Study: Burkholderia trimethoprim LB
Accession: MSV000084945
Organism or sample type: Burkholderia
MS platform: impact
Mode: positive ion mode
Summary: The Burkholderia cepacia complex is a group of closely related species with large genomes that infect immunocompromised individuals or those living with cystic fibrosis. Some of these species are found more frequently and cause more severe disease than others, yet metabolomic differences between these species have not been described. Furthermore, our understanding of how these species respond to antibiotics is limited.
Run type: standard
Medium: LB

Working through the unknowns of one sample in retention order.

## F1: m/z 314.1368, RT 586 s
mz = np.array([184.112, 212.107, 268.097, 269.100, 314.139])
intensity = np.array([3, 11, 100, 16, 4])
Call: Neutral losses: C2H6O to 268.097. Fragments: 268.097 C16H14NO3+, 212.107 C14H14NO+. Likely Coumarin 314, CCOC(=O)c1cc2cc3c4c(c2oc1=O)CCCN4CCC3 (C18H19NO4, [M+H]+). Class: Coumarins and derivatives. (p = 0.88).
Possible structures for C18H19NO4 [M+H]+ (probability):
- Coumarin 314, CCOC(=O)c1cc2cc3c4c(c2oc1=O)CCCN4CCC3 (0.88)
- something else (0.12)

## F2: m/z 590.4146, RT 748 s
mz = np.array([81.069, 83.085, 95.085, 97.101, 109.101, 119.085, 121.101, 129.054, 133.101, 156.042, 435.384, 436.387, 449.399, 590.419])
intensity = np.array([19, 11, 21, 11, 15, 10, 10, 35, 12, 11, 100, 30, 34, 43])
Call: Neutral losses: C2H8NO4P to 449.399. Fragment formulas: 449.399 C29H53O3+, 435.384 C28H51O3+, 129.054 C6H9O3+. A weak lead: LPE 26:2, C31H60NO7P, [M+H]+. (p = 0.68)

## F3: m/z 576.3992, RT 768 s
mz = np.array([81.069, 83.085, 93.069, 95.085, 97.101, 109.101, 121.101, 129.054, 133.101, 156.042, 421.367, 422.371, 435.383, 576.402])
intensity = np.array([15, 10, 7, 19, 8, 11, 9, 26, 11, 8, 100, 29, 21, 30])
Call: Neutral losses: C2H8NO4P to 435.383. Fragments: 435.383 C28H51O3+, 421.367 C27H49O3+, 129.054 C6H9O3+, 109.101 C8H13+, 95.085 C7H11+, 81.069 C6H9+. Best ion formula, uncertain: C30H59NO7P+. (p = 0.61)

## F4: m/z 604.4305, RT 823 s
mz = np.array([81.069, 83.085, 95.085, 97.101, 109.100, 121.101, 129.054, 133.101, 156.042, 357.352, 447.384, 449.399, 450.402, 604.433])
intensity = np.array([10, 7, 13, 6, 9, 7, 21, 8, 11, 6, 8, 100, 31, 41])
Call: Assigned ions: 449.399 C29H53O3+, 156.042 C3H11NO4P+, 129.054 C6H9O3+, 109.100 C8H13+, 95.085 C7H11+, 81.069 C6H9+. Likely formula C32H62NO7P ([M+H]+, ion C32H63NO7P+). Class: Glycerophospholipids. (p = 0.83).
Possible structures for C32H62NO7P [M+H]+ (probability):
- CCCCCCCCCCCCCCCCC=CCCC=CCCCC(=O)OCC(O)COP(=O)(O)OCCNC (in silico) (0.18)
- something else (0.82)

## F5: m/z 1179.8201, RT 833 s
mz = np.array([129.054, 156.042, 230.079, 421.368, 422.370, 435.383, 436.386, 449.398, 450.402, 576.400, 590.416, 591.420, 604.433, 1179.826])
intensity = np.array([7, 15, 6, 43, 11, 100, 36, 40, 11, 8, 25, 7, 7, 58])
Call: A weak lead: LPE 26:2, C31H60NO7P, [2M+H]+. This ion alone may not settle the call. (p = 0.59)

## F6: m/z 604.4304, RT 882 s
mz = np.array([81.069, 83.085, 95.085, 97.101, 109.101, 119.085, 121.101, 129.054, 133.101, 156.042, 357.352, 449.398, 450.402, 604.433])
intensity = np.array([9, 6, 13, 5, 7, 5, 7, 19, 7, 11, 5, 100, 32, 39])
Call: Likely formula C32H62NO7P ([M+H]+, ion C32H63NO7P+). Class: Glycerophospholipids. (p = 0.83).
Possible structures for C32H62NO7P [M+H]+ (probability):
- CCCCCCCCCCCCCCCCC=CCCC=CCCCC(=O)OCC(O)COP(=O)(O)OCCNC (in silico) (0.18)
- something else (0.82)

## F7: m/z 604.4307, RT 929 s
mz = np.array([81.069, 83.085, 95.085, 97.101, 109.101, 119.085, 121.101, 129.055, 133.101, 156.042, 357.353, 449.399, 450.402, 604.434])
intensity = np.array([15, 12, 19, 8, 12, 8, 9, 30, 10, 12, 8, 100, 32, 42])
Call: Fragment formulas: 449.399 C29H53O3+, 129.055 C6H9O3+. Likely formula C32H62NO7P ([M+H]+, ion C32H63NO7P+). Class: Glycerophospholipids. (p = 0.82).
Possible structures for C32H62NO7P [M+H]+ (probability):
- CCCCCCCCCCCCCCCCC=CCCC=CCCCC(=O)OCC(O)COP(=O)(O)OCCNC (in silico) (0.18)
- something else (0.82)

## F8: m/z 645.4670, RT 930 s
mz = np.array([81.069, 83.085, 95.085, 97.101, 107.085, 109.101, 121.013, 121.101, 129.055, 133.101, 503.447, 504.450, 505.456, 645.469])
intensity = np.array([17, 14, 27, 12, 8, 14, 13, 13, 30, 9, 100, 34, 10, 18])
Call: Assigned ions: 129.055 C6H9O3+, 109.101 C8H13+, 95.085 C7H11+, 81.069 C6H9+. Best ion formula, uncertain: C37H66NaO7+. (p = 0.52)
